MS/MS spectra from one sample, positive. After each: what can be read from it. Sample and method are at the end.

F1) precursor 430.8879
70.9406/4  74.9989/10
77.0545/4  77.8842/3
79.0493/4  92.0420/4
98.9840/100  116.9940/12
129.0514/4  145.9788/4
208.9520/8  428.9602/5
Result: Likely inorganic or metal-containing ion. It comes off at 0.4 min.

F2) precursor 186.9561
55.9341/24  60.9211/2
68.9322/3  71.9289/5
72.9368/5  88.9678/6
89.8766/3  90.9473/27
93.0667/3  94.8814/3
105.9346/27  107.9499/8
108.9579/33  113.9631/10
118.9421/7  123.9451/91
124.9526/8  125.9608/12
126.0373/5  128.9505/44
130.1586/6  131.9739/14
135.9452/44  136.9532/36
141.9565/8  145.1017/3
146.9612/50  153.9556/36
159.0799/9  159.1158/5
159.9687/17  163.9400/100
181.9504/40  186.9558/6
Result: Likely inorganic or metal-containing ion. It comes off at 0.6 min.

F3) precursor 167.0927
58.0572/1  58.0815/1
59.9284/1  67.9176/1
79.0539/7  81.0443/9[C4H5N2+ (loss of C3H6N2O)]
89.9753/1  90.0597/1
93.0692/1  107.0848/2
111.0804/2  121.0643/3
121.1007/2  122.0710/39[C6H8N3+ (loss of CH3NO)]
125.0702/2  139.0748/3
139.0975/51[C6H11N4+ (loss of CO)]  140.0816/7[C6H10N3O+ (loss of HCN)]
143.9663/3  149.0233/4
149.0589/2  149.0955/3
149.9390/2  150.0660/6[C7H8N3O+ (loss of NH3)]
167.0934/100[C7H11N4O+ precursor]
Result: Ion C7H11N4O+, likely [M+H]+ of C7H10N4O; structure open. Class: Diazines. It comes off at 0.6 min.
Chance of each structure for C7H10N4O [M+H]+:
49% 4-amino-5-formamidomethyl-2-methylpyrimidine, Cc1ncc(CNC=O)c(N)n1
51% something else

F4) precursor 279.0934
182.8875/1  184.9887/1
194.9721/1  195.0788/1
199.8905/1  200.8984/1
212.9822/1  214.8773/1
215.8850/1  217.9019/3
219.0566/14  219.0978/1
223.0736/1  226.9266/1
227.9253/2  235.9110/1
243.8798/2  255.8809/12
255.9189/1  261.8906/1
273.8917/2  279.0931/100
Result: Best ion formula, uncertain: C18H16OP+. A better scan would help confirm this. It comes off at 0.7 min.

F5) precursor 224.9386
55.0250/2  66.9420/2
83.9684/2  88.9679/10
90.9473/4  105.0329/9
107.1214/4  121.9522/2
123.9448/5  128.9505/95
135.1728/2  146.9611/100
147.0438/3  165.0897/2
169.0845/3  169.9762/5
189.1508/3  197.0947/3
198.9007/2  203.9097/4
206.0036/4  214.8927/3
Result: Likely inorganic or metal-containing ion. It comes off at 1.0 min.

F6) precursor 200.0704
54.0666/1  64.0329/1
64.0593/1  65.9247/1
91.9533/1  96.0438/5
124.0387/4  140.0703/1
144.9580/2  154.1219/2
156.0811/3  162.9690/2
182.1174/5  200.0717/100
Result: Best ion formula, uncertain: C12H10NO2+. A better scan would help confirm this. It comes off at 1.1 min.

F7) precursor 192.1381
68.9956/1  88.1220/1
93.9207/1  105.0696/3[C8H9+ (loss of C4H9NO)]
109.0829/1  120.0300/1
125.8742/1  136.0752/4[C8H10NO+ (loss of C4H8)]
146.0962/1  148.0761/1
150.0911/58[C9H12NO+ (loss of C3H6)]  164.1070/1
171.9208/1  174.0558/1
174.0921/1  192.1380/100[C12H18NO+ precursor]
Result: Ion C12H18NO+, likely [M+H]+ of C12H17NO; structure open. It comes off at 2.0 min.

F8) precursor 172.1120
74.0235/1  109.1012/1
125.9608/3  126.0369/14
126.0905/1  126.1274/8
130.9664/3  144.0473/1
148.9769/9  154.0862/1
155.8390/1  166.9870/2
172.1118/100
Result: Formula: undetermined. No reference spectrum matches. It comes off at 2.1 min.

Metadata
Source given for the study: environmental samples
Mass spectrometer: Q Exactive
Preparation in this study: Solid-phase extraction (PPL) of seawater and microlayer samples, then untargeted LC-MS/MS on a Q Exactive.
This injection: material: filter; extract: solid-phase extraction (PPL); setting: seaspray mesocosm
Study: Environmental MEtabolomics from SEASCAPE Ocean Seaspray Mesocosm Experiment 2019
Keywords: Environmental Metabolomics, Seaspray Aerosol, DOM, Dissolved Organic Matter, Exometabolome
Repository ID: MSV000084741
